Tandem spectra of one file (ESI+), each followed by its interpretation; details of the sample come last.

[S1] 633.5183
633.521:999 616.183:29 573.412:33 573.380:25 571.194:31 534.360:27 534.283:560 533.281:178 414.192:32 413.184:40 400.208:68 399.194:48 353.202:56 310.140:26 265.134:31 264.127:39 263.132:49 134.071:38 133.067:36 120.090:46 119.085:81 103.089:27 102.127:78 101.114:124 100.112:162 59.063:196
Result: Low-mass fragments fit 119.085 C9H11+, 102.127 C6H16N+, 100.112 C6H14N+. Formula: undetermined. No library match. It comes off at 2.8 min.

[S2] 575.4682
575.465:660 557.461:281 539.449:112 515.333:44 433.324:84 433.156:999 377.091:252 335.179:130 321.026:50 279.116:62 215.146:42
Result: Mass differences fit H2O to 557.461, 2 H2O to 539.449. Formula: undetermined. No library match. It comes off at 2.8 min.

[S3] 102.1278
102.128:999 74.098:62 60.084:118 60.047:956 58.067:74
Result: Ion formula probably C6H16N+. It comes off at 2.9 min.

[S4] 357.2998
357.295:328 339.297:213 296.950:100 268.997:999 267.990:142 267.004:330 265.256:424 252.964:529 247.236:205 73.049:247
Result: Ion formula C21H41O4+; adduct and structure open. It comes off at 2.9 min.

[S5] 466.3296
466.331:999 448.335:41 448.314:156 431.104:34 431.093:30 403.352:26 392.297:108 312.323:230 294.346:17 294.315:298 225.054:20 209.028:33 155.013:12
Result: Ion formula C23H49NO6P+; adduct and structure open. A better scan would help confirm this. It comes off at 2.9 min.

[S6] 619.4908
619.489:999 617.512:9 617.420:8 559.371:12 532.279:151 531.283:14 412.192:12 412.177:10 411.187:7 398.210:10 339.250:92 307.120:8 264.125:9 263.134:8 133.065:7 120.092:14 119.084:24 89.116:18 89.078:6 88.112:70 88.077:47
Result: Low-mass fragments fit 88.112 C5H14N+, 88.077 C4H10NO+. Formula: undetermined. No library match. It comes off at 2.9 min.

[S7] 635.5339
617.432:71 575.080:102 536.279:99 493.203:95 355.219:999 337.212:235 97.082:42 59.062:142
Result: Ion formula probably C38H71N2O5+. Another ion of the same compound would help confirm this. It comes off at 2.9 min.

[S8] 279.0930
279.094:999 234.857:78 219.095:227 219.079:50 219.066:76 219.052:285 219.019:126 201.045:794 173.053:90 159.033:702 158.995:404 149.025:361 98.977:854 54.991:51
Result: Ion formula C18H16OP+; adduct and structure open. Some main peaks are unassigned, so the spectrum may be mixed. It comes off at 2.9 min.

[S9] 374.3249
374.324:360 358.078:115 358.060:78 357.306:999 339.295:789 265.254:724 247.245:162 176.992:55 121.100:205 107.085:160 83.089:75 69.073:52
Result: Ion formula probably C21H44NO4+. Another ion of the same compound would help confirm this. Some main peaks are unassigned, so the spectrum may be mixed. It comes off at 2.9 min.

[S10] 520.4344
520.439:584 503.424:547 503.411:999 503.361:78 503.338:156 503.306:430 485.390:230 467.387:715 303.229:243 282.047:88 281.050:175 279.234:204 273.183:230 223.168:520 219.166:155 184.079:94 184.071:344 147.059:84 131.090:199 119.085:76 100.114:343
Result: Mass differences fit NH3 to 503.411. Low-mass fragments fit 119.085 C9H11+. Formula: undetermined. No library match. It comes off at 2.9 min.

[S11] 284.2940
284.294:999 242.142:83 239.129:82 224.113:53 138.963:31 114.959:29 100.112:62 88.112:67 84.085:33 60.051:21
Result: Likely formula C18H37NO ([M+H]+, ion C18H38NO+). It comes off at 3.0 min.

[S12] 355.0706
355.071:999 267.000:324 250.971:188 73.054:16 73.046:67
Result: Reads as siloxane background ion. It comes off at 3.0 min.

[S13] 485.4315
485.433:999[C28H57N2O4+ (precursor)] 100.113:529[C6H14N+]
Result: Ion formula probably C28H57N2O4+. A better scan would help confirm this. It comes off at 3.0 min.

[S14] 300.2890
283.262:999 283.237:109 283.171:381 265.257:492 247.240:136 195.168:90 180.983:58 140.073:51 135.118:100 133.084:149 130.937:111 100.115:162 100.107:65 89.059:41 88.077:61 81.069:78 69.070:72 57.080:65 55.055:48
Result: Ion formula C18H38NO2+; adduct and structure open. A better scan would help confirm this. It comes off at 3.0 min.

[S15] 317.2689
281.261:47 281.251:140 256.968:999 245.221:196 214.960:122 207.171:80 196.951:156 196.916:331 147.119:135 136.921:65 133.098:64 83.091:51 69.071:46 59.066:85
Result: Likely formula C18H36O4 ([M+H]+, ion C18H37O4+). Some main peaks are unassigned, so the spectrum may be mixed. It comes off at 3.0 min.

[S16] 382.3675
382.369:832[C24H48NO2+ (precursor)] 340.210:63 281.149:86 183.087:92 171.071:45 100.113:999[C6H14N+] 83.085:47[C6H11+]
Result: Ion formula probably C24H48NO2+. A better scan would help confirm this. It comes off at 3.0 min.

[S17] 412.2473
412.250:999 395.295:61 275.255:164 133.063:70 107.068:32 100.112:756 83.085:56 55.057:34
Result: Low-mass fragments fit 100.112 C6H14N+, 83.085 C6H11+. Formula: undetermined. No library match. It comes off at 3.0 min.

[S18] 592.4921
592.494:334[C36H66NO5+ (precursor)] 575.467:999[C36H63O5+ (loss of NH3)] 575.351:106 575.331:243 557.457:800[C36H61O4+ (loss of H2O + NH3)] 539.463:104 539.440:91 539.426:76 534.356:45 532.197:60 531.273:60 511.452:140[C35H59O2+ (loss of CH7NO3)] 463.353:42 416.369:144[C28H48O2+•] 416.353:80[C27H46NO2+] 401.323:52 295.221:45 279.238:60 263.199:42 173.133:60[C13H17+] 161.131:57 151.074:92 59.064:65
Result: Ion formula probably C36H66NO5+. It comes off at 3.0 min.

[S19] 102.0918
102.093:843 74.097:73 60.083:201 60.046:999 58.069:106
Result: Ion formula probably C5H12NO+. It comes off at 3.0 min.

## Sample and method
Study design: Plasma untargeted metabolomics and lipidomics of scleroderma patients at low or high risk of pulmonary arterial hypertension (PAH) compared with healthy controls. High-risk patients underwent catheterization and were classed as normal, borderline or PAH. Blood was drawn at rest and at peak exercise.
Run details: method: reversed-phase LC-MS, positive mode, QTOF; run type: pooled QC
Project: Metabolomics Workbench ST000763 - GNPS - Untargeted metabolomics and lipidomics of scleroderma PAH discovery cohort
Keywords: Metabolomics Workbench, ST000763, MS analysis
